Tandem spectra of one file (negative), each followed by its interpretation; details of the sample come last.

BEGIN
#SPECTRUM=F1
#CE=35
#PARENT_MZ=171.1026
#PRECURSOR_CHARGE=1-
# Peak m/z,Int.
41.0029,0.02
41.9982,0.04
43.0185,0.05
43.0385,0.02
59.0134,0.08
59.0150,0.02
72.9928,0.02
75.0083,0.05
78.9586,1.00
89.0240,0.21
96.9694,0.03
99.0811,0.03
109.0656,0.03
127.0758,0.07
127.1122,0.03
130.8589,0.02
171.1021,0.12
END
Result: The ion is C9H15O3-. Some main peaks are unassigned, so the spectrum may be mixed. RT = 527 s

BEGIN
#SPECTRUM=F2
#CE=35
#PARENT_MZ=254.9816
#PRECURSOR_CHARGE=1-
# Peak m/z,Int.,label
57.0343,0.06,C3H5O- (loss of C3H2O8S)
59.0135,0.50,C2H3O2- (loss of C4H4O7S)
71.0135,0.58,C3H3O2- (loss of C3H4O7S)
72.9928,0.06,C2HO3- (loss of C4H6O6S)
73.0293,0.06,C3H5O2- (loss of C3H2O7S)
76.9698,0.04,CHO2S- (loss of C5H6O7)
80.9648,0.11,HO3S- (loss of C6H6O6)
85.0293,0.04,
87.0084,0.98,C3H3O3- (loss of C3H4O6S)
96.9596,0.11,HO4S- (loss of C6H6O5)
99.0084,0.16,C4H3O3- (loss of C2H4O6S)
112.9876,0.11,C4HO4- (loss of C2H6O5S)
115.0033,0.84,C4H3O4- (loss of C2H4O5S)
154.9470,1.00,
172.9575,0.25,
175.0244,0.93,C6H7O6- (loss of SO3)
176.9290,0.08,
254.9810,0.05,C6H7O9S- (precursor)
END
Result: Likely formula C6H8O9S ([M-H]-, ion C6H7O9S-). Confidence 0.99. The spectrum may be mixed. RT = 526 s.
Chance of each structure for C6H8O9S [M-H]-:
Ascorbic acid 3-sulfate, O=C1OC(C(O)CO)C(OS(=O)(=O)O)=C1O (0.11)
ascorbic acid 2-sulfate, O=C1OC(C(O)CO)C(O)=C1OS(=O)(=O)O (0.11)
other (0.78)

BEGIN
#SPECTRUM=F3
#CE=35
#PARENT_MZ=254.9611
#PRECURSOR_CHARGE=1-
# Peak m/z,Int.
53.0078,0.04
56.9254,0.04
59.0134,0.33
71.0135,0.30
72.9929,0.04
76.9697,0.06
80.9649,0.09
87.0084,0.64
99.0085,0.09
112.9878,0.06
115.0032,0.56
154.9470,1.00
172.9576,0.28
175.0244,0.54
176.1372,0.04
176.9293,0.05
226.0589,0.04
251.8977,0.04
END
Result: Formula: undetermined. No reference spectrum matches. The spectrum may be mixed. RT = 527 s

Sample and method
Species: Homo sapiens
Instrument: Thermo Orbitrap Fusion Lumos Tribrid
Method: HILIC negative
Clinical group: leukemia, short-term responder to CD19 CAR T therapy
Material: bone marrow serum
Treatment: CD19 CAR T cell therapy
Time: day 28 after CAR T infusion
Run details: sample source: Bone marrow serum
Title: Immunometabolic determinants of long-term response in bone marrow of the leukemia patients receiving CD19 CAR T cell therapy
